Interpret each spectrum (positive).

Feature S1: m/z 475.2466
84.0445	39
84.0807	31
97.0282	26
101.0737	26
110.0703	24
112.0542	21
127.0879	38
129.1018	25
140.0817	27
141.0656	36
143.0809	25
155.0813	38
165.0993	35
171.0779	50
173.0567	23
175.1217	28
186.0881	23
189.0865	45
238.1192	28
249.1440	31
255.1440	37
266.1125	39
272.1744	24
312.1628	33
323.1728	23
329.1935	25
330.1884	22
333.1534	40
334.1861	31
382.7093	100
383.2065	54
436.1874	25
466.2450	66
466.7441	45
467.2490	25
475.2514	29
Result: Fragments with one fitting formula: 143.0809 C6H11N2O2+, 141.0656 C6H9N2O2+, 84.0807 C5H10N+, 84.0445 C4H6NO+. Possible markers: 84.0807 (lysine or pipecolate immonium), 84.0445 (glutamate or glutamine fragment). Retention 2.2 min.

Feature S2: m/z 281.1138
84.0819	14
86.0602	10 [C4H8NO+ (loss of C9H9NO4)]
86.0981	4
97.0304	5
103.0531	12 [C8H7+ (loss of C5H10N2O5)]
110.0730	6
113.0507	5
115.0563	6
119.0735	6
120.0808	100 [C8H10N+ (loss of C5H7NO5)]
121.0818	11
130.0639	10
130.1020	4
133.0568	5
136.9292	9
146.0544	10
159.0092	5
164.1031	6
166.0857	26 [C9H12NO2+ (loss of C4H5NO3)]
175.0865	12 [C10H11N2O+ (loss of C3H6O4)]
176.0882	5
178.1031	5
180.9071	5
182.0641	9
183.1085	4
188.0009	4
192.1164	6
195.0741	5
200.0724	10
205.0083	4
209.1323	5
221.0895	6
234.9448	5
238.9359	5
264.9307	5
266.1733	5
Result: Likely Asp-Phe, NC(CC(=O)O)C(=O)NC(Cc1ccccc1)C(=O)O or a close isomer (C13H16N2O5, [M+H]+). Retention 2.2 min.
Ranked candidates for C13H16N2O5 [M+H]+: Asp-Phe, NC(CC(=O)O)C(=O)NC(Cc1ccccc1)C(=O)O: 84% | other: 16%

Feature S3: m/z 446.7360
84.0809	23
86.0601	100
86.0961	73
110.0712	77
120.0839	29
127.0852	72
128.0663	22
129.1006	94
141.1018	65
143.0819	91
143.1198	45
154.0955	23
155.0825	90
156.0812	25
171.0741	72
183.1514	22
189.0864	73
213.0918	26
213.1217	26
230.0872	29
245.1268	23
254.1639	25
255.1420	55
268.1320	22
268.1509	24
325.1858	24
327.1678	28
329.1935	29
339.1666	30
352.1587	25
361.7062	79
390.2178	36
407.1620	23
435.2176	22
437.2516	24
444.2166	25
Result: Fragments with one fitting formula: 156.0812 C11H10N+, 86.0961 C5H12N+, 86.0601 C4H8NO+, 84.0809 C5H10N+. Possible markers: 86.0961 (leucine or isoleucine immonium), 84.0809 (lysine or pipecolate immonium). Retention 2.2 min.

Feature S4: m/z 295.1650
84.0448	10 [C4H6NO+]
84.0814	16 [C5H10N+]
86.0962	100 [C5H12N+]
87.1020	2
91.0536	3
102.0546	4 [C4H8NO2+ (loss of C11H15NO2)]
103.0567	3
110.0714	10
118.0635	3
119.0153	2
119.0496	12 [C8H7O+ (loss of C7H16N2O3)]
120.0802	15 [C8H10N+ (loss of C7H13NO4)]
122.0753	2
123.0443	12 [C7H7O2+ (loss of C8H16N2O2)]
123.0919	3
126.0374	14
129.1018	6 [C6H13N2O+ (loss of C9H10O3)]
132.0793	2
136.0758	57 [C8H10NO+ (loss of C7H13NO3)]
137.0789	5
147.0460	4
164.1065	3
165.0555	20 [C9H9O3+ (loss of C6H14N2O)]
166.0603	4
167.0955	2
170.0616	3
172.0425	14
177.1219	2
178.1129	2
182.0796	10
188.0753	2
191.1183	3
232.1207	3
237.1209	3
238.1204	2
254.0827	2
Result: [M+H]+ of C15H22N2O4; a weak lead is H-Leu-Tyr-OH, CC(C)CC(N)C(=O)NC(Cc1ccc(O)cc1)C(=O)O or something close to it. Retention 2.3 min.
Ranked candidates for C15H22N2O4 [M+H]+: H-Leu-Tyr-OH, CC(C)CC(N)C(=O)NC(Cc1ccc(O)cc1)C(=O)O: 55% | Ile-Tyr, CCC(C)C(N)C(=O)NC(Cc1ccc(O)cc1)C(=O)O: 9% | other: 36%

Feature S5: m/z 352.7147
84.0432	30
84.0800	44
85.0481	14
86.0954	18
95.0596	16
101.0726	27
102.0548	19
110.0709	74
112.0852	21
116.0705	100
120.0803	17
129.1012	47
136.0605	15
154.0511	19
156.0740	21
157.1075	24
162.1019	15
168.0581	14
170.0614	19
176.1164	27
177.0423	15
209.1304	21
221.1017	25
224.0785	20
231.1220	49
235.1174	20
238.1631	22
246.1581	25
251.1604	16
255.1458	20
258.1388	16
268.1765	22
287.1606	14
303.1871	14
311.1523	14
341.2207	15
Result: Fragments with one fitting formula: 120.0803 C8H10N+, 116.0705 C5H10NO2+, 110.0709 C5H8N3+, 102.0548 C4H8NO2+, 95.0596 C5H7N2+, 86.0954 C5H12N+, 84.0800 C5H10N+. Possible markers: 120.0803 (phenylalanine immonium), 110.0709 (histidine immonium), 86.0954 (leucine or isoleucine immonium). Retention 2.2 min.

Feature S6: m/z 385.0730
83.0610	17 [C4H7N2+]
98.0589	12 [C5H8NO+]
102.0545	16 [C4H8NO2+]
110.9771	12 [C4HNOS+•]
112.0885	12
115.0947	11
120.9979	42
122.0240	16 [C6H4NO2+]
130.0520	11 [C8H6N2+•]
146.0258	14 [C5H8NO2S+]
147.9893	11 [C4H6NOS2+]
148.0432	20 [C5H10NO2S+]
153.9997	12 [C3H8NO2S2+]
166.0957	10
166.1157	10
168.1032	11
174.0439	10
176.9274	11
178.9650	10 [C4H3O6S+]
187.0906	13 [C8H15N2OS+ (loss of C4H6O7S)]
188.0682	10
190.9528	11 [C4HNO6S+•]
192.0341	100 [C9H8N2OS+•]
194.0496	43 [C9H10N2OS+•]
223.0238	12
227.0887	13
232.1445	14
236.1332	13
238.1505	11
252.0698	16 [C8H14NO8+ (loss of C4H7NS2)]
260.9691	12
265.9071	10
267.0543	10 [C9H15O7S+ (loss of C3H6N2OS)]
267.1603	11
284.1677	11
322.0851	17
Result: Tentative composition C12H21N2O8S2+. Retention 2.1 min.
Ranked candidates for C12H20N2O8S2 [M+H]+: O=C(O)CN(CCSSCCN(CC(=O)O)CC(=O)O)CC(=O)O: 39% | other: 61%

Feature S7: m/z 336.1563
83.0871	9
84.0818	11 [C5H10N+]
86.0594	56 [C4H8NO+]
101.0723	9
103.0494	15 [C3H7N2O2+]
114.0541	9 [C5H8NO2+]
117.9558	8
120.0810	100 [C8H10N+]
121.0645	8 [C8H9O+]
121.0788	11
129.1024	29 [C6H13N2O+]
132.0670	59
133.0712	11
134.0716	8
144.0129	8
152.0616	12 [C12H8+•]
159.0901	18
160.0911	9
165.0948	10
168.0789	10 [C9H12O3+•]
169.1018	8 [C13H13+ (loss of C3H9N3O5)]
170.0637	13
171.1090	8
177.1016	42 [C10H13N2O+ (loss of C6H9NO4)]
178.1053	15
197.0379	9
205.0925	10
213.0692	9
232.1181	9 [C10H18NO5+ (loss of C6H4N2)]
233.1512	11 [C13H19N3O+•]
249.1068	10
257.1562	10
279.1376	9
284.1931	9
289.1656	8
325.9892	9
Result: Likely formula C16H21N3O5 ([M+H]+, ion C16H22N3O5+). A better scan would help confirm this. Retention 2.2 min.

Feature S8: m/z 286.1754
81.0468	6
84.0442	16 [C4H6NO+]
84.0814	23 [C5H10N+]
86.0962	16 [C5H12N+]
93.0760	4
110.0715	14 [C5H8N3+ (loss of C8H16O4)]
112.0768	5
116.0731	8
120.0809	6 [C8H10N+ (loss of C5H14N2O4)]
127.0861	100 [C6H11N2O+ (loss of C7H13NO3)]
128.0871	12
129.1004	11
134.0603	5 [C8H8NO+ (loss of C5H16N2O3)]
137.0694	8
138.0681	5
141.0465	8
141.1025	8 [C7H13N2O+ (loss of C6H11NO3)]
144.0111	6
154.0888	5
155.0818	22 [C7H11N2O2+ (loss of C6H13NO2)]
163.0640	6
169.0436	6
169.0977	11 [C8H13N2O2+ (loss of C5H11NO2)]
170.0631	6
172.1093	5
181.0799	6
196.1127	5
198.8780	5
204.1137	5 [C11H14N3O+ (loss of C2H10O3)]
229.1571	50
230.1595	5
233.1007	5
248.1161	5
250.0855	6
266.1687	5
284.1356	7
Result: Likely formula C13H23N3O4 ([M+H]+, ion C13H24N3O4+). Retention 2.2 min.
Ranked candidates for C13H23N3O4 [M+H]+: Gly-Pro-Ile, CCC(C)C(NC(=O)C1CCCN1C(=O)CN)C(=O)O: 10% | Gly-Pro-Leu, CC(C)CC(NC(=O)C1CCCN1C(=O)CN)C(=O)O: 7% | other: 83%

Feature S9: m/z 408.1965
84.0803	7 [C5H10N+]
92.0583	10
122.0249	9
129.1061	8
145.0635	11
146.0315	6
159.9897	6
166.1151	7
169.0940	7
170.0618	6
173.0562	6
180.9678	6
185.0293	6
188.0700	100 [C11H10NO2+]
195.0772	6
199.0932	6
203.0787	6
205.0959	14
213.1213	10
219.0703	7
231.7950	6
242.8352	6
243.1494	9
247.1104	7 [C18H15O+ (loss of C10H11NO)]
248.0474	7
265.1710	6
282.1892	7
289.0253	12
295.1387	6
300.9124	7
308.7675	7
313.1948	7
321.0988	7
335.0348	14
343.0653	8
365.0467	6
Result: Tentative composition C28H26NO2+. Retention 2.2 min.
Ranked candidates for C28H25NO2 [M+H]+: Cc1ccccc1N1C(=O)C2C3c4ccccc4C(c4cc(C(C)C)ccc43)C2C1=O: 23% | Cc1ccc(N2C(=O)C3C4c5ccccc5C(c5cc(C(C)C)ccc54)C3C2=O)cc1: 18% | Cc1cccc(N2C(=O)C3C4c5ccccc5C(c5cc(C(C)C)ccc54)C3C2=O)c1: 12% | other: 47%

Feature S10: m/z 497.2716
84.0815	34 [C5H10N+]
86.0598	56 [C4H8NO+]
86.0978	55
110.0717	38 [C5H8N3+]
112.0877	19 [C5H10N3+]
115.0848	21
116.0707	45 [C5H10NO2+]
120.0817	25 [C8H10N+]
127.0882	60
128.0897	18
129.1023	82 [C6H13N2O+]
136.0754	30 [C8H10NO+]
143.0804	29 [C6H11N2O2+]
155.0814	100 [C7H11N2O2+]
171.0751	18
173.0923	58 [C7H13N2O3+]
186.1141	24 [C12H14N2+•]
187.1084	27 [C8H15N2O3+]
189.0889	26 [C8H9N6+]
196.1054	17
197.0959	21 [C14H13O+]
200.1288	19 [C10H18NO3+]
208.1075	27 [C10H14N3O2+]
212.1052	16
215.1383	17 [C10H19N2O3+]
226.1177	52 [C10H16N3O3+]
230.1149	28
231.0995	24 [C10H11N6O+]
240.1352	20
244.1300	19 [C10H18N3O4+]
254.1472	53
255.1488	21
283.1420	27 [C14H21NO5+•]
309.1788	62
318.1578	17
341.1813	28 [C15H25N4O5+ (loss of C7H12N2O2)]
Result: Likely formula C22H36N6O7 ([M+H]+, ion C22H37N6O7+). A better scan would help confirm this. Retention 2.3 min.
Ranked candidates for C22H36N6O7 [M+H]+: CCC(C)C(NC(=O)C1CCCN1C(=O)CN)C(=O)N1CCCC1C(=O)NC(CC(N)=O)C(=O)O: 17% | CC(C)CC(NC(=O)C1CCCN1C(=O)CN)C(=O)N1CCCC1C(=O)NC(CC(N)=O)C(=O)O (in silico): 5% | other: 78%

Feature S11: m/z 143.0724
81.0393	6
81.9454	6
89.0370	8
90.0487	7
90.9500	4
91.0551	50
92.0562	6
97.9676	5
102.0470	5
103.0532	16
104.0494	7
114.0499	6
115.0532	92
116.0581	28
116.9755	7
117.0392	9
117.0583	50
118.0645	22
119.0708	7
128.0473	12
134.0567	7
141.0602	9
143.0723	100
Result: Fragments with one fitting formula: 104.0494 C7H6N+, 91.0551 C7H7+. Possible markers: 91.0551 (benzyl or tropylium). Retention 2.1 min.

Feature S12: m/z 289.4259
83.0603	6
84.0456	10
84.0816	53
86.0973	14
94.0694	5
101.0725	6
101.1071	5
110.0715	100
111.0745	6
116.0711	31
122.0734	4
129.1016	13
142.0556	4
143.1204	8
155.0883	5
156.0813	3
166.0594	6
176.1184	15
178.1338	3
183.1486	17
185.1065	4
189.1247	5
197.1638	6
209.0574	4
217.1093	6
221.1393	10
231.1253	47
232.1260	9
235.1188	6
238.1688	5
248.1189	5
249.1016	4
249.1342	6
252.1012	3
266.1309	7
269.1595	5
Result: Fragments with one fitting formula: 86.0973 C5H12N+, 84.0816 C5H10N+, 83.0603 C4H7N2+. Possible markers: 84.0816 (lysine or pipecolate immonium). Retention 2.2 min.

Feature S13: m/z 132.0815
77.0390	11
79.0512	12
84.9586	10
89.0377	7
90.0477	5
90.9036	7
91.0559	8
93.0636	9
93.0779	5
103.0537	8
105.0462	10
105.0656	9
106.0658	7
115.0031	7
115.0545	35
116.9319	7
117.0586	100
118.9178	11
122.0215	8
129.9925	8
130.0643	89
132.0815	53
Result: Ion formula C9H10N+; adduct and structure open. A better scan would help confirm this. Retention 2.1 min.

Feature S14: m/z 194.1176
78.0412	2
79.0503	2
81.0324	3
84.9601	3
85.9447	3
86.0073	2
86.0976	2
86.9921	3
88.0408	2
98.0596	22 [C5H8NO+ (loss of C6H8O)]
100.9341	3
105.0437	2
107.0487	70 [C7H7O+ (loss of C4H9NO)]
108.0510	5
110.9744	2
121.0762	2
121.0910	2
125.0457	3
134.0830	2
135.0438	100 [C8H7O2+ (loss of C3H9N)]
136.0479	7
137.0477	2
140.9684	3
149.1062	3
150.0190	3
150.0912	3
151.1214	3
152.0916	2
160.0889	2
162.9033	3
167.0277	2
172.9112	2
175.9249	2
176.8866	2
191.9108	2
194.1175	8 [precursor]
Result: Likely formula C11H15NO2 ([M+H]+, ion C11H16NO2+). Retention 2.2 min.

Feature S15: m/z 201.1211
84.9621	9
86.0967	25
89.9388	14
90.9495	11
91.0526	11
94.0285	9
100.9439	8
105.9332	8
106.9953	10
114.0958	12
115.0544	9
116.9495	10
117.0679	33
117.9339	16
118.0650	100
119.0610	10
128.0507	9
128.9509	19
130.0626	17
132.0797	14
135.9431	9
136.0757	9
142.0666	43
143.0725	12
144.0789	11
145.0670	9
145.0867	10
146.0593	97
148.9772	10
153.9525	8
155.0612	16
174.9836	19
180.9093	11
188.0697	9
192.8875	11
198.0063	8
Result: Fragments with one fitting formula: 86.0967 C5H12N+. Possible markers: 86.0967 (leucine or isoleucine immonium). Retention 2.1 min.

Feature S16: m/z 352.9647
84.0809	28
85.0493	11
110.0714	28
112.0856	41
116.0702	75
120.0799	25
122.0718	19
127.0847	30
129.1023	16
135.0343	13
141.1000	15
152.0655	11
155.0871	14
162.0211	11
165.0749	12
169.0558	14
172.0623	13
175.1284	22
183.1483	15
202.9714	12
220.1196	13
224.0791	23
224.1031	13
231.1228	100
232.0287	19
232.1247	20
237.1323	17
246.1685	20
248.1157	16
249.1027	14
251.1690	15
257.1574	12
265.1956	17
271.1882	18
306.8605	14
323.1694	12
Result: Fragments with one fitting formula: 120.0799 C8H10N+, 116.0702 C5H10NO2+, 84.0809 C5H10N+. Possible markers: 120.0799 (phenylalanine immonium), 84.0809 (lysine or pipecolate immonium). Retention 2.2 min.

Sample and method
Source: Parabacteroides goldsteinii
Acquired on: maXis
Study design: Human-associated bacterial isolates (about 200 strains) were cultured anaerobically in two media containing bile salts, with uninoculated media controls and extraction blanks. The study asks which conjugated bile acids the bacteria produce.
Strain: Parabacteroides goldsteinii CC87F
Medium: fecal culture medium with bile salts
Extract: methanol
Method: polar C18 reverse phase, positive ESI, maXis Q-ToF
Material: bacterial culture
Time: 72 h anaerobic incubation
Study: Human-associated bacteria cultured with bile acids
